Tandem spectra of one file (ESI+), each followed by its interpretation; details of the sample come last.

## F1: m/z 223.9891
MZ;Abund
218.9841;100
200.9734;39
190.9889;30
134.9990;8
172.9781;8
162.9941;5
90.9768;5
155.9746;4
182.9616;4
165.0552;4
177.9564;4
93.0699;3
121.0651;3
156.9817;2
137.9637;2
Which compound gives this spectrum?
Likely inorganic or metal-containing ion. Eluted at 0.6 min.

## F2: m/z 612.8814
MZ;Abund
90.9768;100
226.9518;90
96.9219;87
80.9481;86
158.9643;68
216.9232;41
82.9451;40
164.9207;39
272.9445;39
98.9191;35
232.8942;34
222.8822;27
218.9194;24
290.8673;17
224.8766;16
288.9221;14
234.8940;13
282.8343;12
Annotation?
Likely inorganic or metal-containing ion. Eluted at 0.6 min.

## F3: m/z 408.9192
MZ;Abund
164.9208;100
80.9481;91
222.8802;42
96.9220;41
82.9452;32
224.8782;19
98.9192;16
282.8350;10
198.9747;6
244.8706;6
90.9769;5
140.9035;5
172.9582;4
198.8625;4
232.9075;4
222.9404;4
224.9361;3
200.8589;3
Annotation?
Likely inorganic or metal-containing ion. Eluted at 0.6 min.

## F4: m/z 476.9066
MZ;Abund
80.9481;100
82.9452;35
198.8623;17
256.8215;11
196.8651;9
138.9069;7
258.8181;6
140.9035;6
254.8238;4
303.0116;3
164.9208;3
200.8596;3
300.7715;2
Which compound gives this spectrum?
Likely inorganic or metal-containing ion. Eluted at 0.6 min.

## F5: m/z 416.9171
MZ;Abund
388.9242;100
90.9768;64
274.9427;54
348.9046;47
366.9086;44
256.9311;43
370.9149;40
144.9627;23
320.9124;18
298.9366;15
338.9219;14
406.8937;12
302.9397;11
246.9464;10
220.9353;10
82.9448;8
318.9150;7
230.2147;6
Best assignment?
Likely inorganic or metal-containing ion. Eluted at 0.6 min.

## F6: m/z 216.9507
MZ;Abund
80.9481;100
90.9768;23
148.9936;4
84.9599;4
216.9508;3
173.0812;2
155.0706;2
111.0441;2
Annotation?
Likely inorganic or metal-containing ion. Eluted at 0.6 min.

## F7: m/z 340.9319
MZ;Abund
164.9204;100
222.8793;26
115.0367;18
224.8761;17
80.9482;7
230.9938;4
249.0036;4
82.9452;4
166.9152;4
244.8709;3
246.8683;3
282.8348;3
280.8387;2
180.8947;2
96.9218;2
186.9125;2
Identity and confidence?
Likely inorganic or metal-containing ion. Eluted at 0.6 min.

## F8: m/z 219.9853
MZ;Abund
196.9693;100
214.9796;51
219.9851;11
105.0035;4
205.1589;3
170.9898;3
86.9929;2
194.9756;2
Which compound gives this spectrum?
Likely inorganic or metal-containing ion. Eluted at 0.6 min.

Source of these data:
Source given for the study: Ocean Environmental Samples
Mass spectrometer: Q Exactive
Method: Q Exactive
Study: 220420 EcoHABMBARI0421 EnvMetabOrbi
Accession: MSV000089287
